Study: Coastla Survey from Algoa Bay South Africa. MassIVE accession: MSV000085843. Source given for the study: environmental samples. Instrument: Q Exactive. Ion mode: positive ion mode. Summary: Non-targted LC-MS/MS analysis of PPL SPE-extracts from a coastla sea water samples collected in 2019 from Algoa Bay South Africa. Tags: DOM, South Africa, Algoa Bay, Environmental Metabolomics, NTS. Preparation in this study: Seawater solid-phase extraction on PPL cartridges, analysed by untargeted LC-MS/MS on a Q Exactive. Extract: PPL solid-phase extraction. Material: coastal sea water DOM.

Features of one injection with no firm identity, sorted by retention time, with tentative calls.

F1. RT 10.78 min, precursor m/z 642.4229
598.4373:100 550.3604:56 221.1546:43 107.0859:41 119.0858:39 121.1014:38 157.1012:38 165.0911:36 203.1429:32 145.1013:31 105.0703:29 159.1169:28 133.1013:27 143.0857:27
Likely formula C42H56O5 ([M+H]+, ion C42H57O5+). The selected precursor is its M+1 isotope peak.

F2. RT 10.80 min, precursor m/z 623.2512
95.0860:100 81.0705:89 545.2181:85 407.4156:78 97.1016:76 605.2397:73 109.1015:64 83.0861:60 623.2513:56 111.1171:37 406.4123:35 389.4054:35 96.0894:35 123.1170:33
Low-mass fragments fit 123.1170 C9H15+, 111.1171 C8H15+, 109.1015 C8H13+, 97.1016 C7H13+, 95.0860 C7H11+, 83.0861 C6H11+, 81.0705 C6H9+. Formula: undetermined. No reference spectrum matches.

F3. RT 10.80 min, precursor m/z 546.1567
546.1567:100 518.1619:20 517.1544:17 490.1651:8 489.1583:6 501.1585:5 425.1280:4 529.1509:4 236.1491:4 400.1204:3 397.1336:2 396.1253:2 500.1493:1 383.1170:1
Mass differences fit CO to 518.1619. Candidate ion formulas, none certain: C28H29NNaO7S+ (score 0.13, explains 92%). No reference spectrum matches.

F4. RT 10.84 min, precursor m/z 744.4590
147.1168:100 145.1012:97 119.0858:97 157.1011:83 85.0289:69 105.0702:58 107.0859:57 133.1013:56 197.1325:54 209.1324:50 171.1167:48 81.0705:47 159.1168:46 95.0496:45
Low-mass fragments fit 171.1167 C13H15+, 159.1168 C12H15+, 157.1011 C12H13+, 147.1168 C11H15+, 145.1012 C11H13+, 133.1013 C10H13+, 119.0858 C9H11+, 107.0859 C8H11+, 105.0702 C8H9+, 95.0496 C6H7O+, 85.0289 C4H5O2+, 81.0705 C6H9+. Candidate ion formulas, none certain: C42H67NO8P+ (score 0.19, explains 100%). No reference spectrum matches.

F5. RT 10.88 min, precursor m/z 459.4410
95.0860:100[C7H11+] 81.0705:88[C6H9+] 97.1016:71[C7H13+] 109.1015:65[C8H13+] 405.4089:62[C28H53O+ loss of 3 H2O] 83.0861:55[C6H11+] 123.1170:35[C9H15+] 111.1171:34[C8H15+] 387.3983:31[C28H51+ loss of H8O4] 121.1014:17[C9H13+] 135.1169:16[C10H15+] 137.1325:15[C10H17+] 125.1326:11[C9H17+] 93.0703:9[C7H9+]
Tentatively octacosane-1,3,25,27-tetrol, CC(O)CC(O)CCCCCCCCCCCCCCCCCCCCCC(O)CCO or a related isomer (C28H58O4, [M+H]+).
Structure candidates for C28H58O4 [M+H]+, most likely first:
- octacosane-1,3,25,27-tetrol, CC(O)CC(O)CCCCCCCCCCCCCCCCCCCCCC(O)CCO: 0.26
- OCCCC(O)CCCCCCCCCCCCCCCCCCCCCC(O)CCO (in silico): 0.03
- not listed: 0.71

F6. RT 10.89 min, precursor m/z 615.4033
119.0857:100[C9H11+] 107.0859:77[C8H11+] 145.1012:76[C11H13+] 157.1012:66[C12H13+] 133.1013:63[C10H13+] 171.1167:58[C13H15+] 147.1168:58[C11H15+] 159.1168:58[C12H15+] 121.1014:53[C9H13+] 105.0702:52[C8H9+] 93.0704:51[C7H9+] 109.1016:44[C8H13+] 173.1324:43[C13H17+] 95.0860:42[C7H11+]
Likely formula C40H54O5 ([M+H]+, ion C40H55O5+).

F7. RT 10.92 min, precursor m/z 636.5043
421.4038:100 95.0860:68[C7H11+] 81.0705:65[C6H9+] 109.1015:62[C8H13+] 403.3932:49 361.3463:48 97.1016:47[C7H13+] 83.0861:42[C6H11+] 123.1170:37[C9H15+] 385.3828:27 395.3884:27[C26H51O2+] 111.1171:25[C8H15+] 135.1169:22[C10H15+] 121.1013:20[C9H13+]
Ion formula C34H70NO9+; adduct and structure open. This ion alone may not settle the call.

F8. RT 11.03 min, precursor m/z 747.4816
75.0448:100[C3H7O2+] 119.0858:57[C9H11+] 145.1013:50[C11H13+] 133.1014:38[C10H13+] 85.0290:37[C4H5O2+] 157.1013:34[C12H13+] 107.0860:31[C8H11+] 93.0704:31[C7H9+] 105.0703:30[C8H9+] 159.1169:29[C12H15+] 121.1014:28[C9H13+] 95.0860:27[C7H11+] 81.0705:26[C6H9+] 131.0857:23[C10H11+]
Best ion formula, uncertain: C46H67O8+.

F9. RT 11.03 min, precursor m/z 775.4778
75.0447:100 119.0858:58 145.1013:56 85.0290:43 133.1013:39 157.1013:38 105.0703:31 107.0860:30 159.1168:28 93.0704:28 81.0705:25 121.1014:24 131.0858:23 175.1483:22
Low-mass fragments fit 159.1168 C12H15+, 157.1013 C12H13+, 145.1013 C11H13+, 133.1013 C10H13+, 131.0858 C10H11+, 121.1014 C9H13+, 119.0858 C9H11+, 107.0860 C8H11+, 105.0703 C8H9+, 93.0704 C7H9+, 85.0290 C4H5O2+, 81.0705 C6H9+, 75.0447 C3H7O2+. Formula: undetermined. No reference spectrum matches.

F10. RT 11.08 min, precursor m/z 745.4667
75.0447:100[C3H7O2+] 311.2581:78[C19H35O3+] 312.2615:68 85.0290:30[C4H5O2+] 548.4760:28 119.0858:24[C9H11+] 145.1013:24[C11H13+] 81.0705:23[C6H9+] 157.1013:23[C12H13+] 121.1015:22[C9H13+] 95.0861:18[C7H11+] 107.0859:18[C8H11+] 133.1014:18[C10H13+] 93.0704:17[C7H9+]
Best ion formula, uncertain: C46H65O8+.

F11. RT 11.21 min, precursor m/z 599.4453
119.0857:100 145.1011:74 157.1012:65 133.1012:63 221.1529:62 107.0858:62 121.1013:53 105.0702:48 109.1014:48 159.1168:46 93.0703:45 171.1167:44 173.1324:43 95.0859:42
Candidate ion formulas, none certain: C41H59O3+ (score 0.76, explains 94%). If right, neutral C41H58O3, [M+H]+. Under C41H59O3+: assigned ions: 173.1324 C13H17+, 171.1167 C13H15+, 159.1168 C12H15+, 157.1012 C12H13+, 145.1011 C11H13+, 133.1012 C10H13+, 121.1013 C9H13+, 119.0857 C9H11+, 109.1014 C8H13+, 107.0858 C8H11+, 105.0702 C8H9+, 95.0859 C7H11+, 93.0703 C7H9+. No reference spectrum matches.

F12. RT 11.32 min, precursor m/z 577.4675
97.1016:100[C7H13+] 83.0861:65[C6H11+] 95.0860:63[C7H11+] 81.0705:60[C6H9+] 379.3933:55[C26H51O+] 111.1171:54[C8H15+] 109.1015:43[C8H13+] 123.1170:31[C9H15+] 125.1327:22[C9H17+] 137.1325:16[C10H17+] 361.3828:15 85.1018:12[C6H13+] 151.1481:8[C11H19+] 85.0654:7[C5H9O+]
[M+H]+ of C32H64O8; probably CC(O)CCCCCCCCCCCCCCCCCCCCCC(O)CCOC1OC(CO)C(O)C(O)C1O or a near isomer.
Structure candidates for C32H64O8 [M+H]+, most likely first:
- CC(O)CCCCCCCCCCCCCCCCCCCCCC(O)CCOC1OC(CO)C(O)C(O)C1O: 0.77
- not listed: 0.23

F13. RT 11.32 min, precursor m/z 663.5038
403.3936:100 95.0861:48[C7H11+] 81.0705:39[C6H9+] 109.1015:31[C8H13+] 97.1017:29[C7H13+] 465.4304:23[C30H57O3+] 385.3830:22 83.0861:22[C6H11+] 123.1171:18[C9H15+] 111.1172:16[C8H15+] 135.1169:12[C10H15+] 121.1014:12[C9H13+] 423.3834:12[C27H51O3+] 447.4192:9
Likely formula C36H70O10 ([M+H]+, ion C36H71O10+).

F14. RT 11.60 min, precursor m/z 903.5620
537.2499:100[C32H33N4O4+] 625.2662:79[C35H37N4O7+] 538.2577:76 503.2443:68 565.2446:55[C33H33N4O5+] 607.2554:28[C35H35N4O6+] 521.2549:27 903.5637:20[C55H75N4O7+ (precursor)] 581.2758:19[C34H37N4O5+] 493.2599:19 885.5523:19[C55H73N4O6+ loss of H2O] 465.2284:18 547.2352:17[C33H31N4O4+] 451.2131:10
Tentatively C=Cc1c(C)c2cc3nc(c4c5nc(cc6[nH]c(cc1[nH]2)c(C)c6CC)C(C)=C5C(=O)OC4(O)C(=O)OC)C(CCC(=O)OCC=C(C)CCCC(C)CCCC(C)CCCC(C)C)C3C or a related isomer (C55H74N4O7, [M+H]+).
Structure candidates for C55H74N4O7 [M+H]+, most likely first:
- C=Cc1c(C)c2cc3nc(c4c5nc(cc6[nH]c(cc1[nH]2)c(C)c6CC)C(C)=C5C(=O)OC4(O)C(=O)OC)C(CCC(=O)OCC=C(C)CCCC(C)CCCC(C)CCCC(C)C)C3C: 0.52
- not listed: 0.48

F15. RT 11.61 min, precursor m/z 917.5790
551.2657:100[C33H35N4O4+] 552.2735:22 639.2820:19[C36H39N4O7+] 479.2451:7 623.2504:6[C35H35N4O7+] 537.2499:6[C32H33N4O4+] 917.5788:5[C56H77N4O7+ (precursor)] 607.2552:5[C35H35N4O6+] 579.2603:5[C34H35N4O5+] 547.2349:5[C33H31N4O4+] 563.2292:5[C33H31N4O5+] 493.2617:4 503.2476:4 641.2614:3
Best ion formula, uncertain: C56H77N4O7+.
Structure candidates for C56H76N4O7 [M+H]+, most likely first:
- C=Cc1c(C)c2cc3nc(c4c5nc(cc6[nH]c(cc1[nH]2)c(C)c6CC)C(C)=C5C(=O)OC4(OC)C(=O)OC)C(CCC(=O)OCC=C(C)CCCC(C)CCCC(C)CCCC(C)C)C3C: 0.15
- C=Cc1c2[nH]c(c1C)C=C1N=C(C(=C(O)C(=O)OC)C3=NC(=CC4=NC(=C2)C(C)=C4CC)C(C)=C3C(=O)OC)C(CCC(=O)OCC=C(C)CCCC(C)CCCC(C)CCCC(C)C)C1C: 0.06
- not listed: 0.79
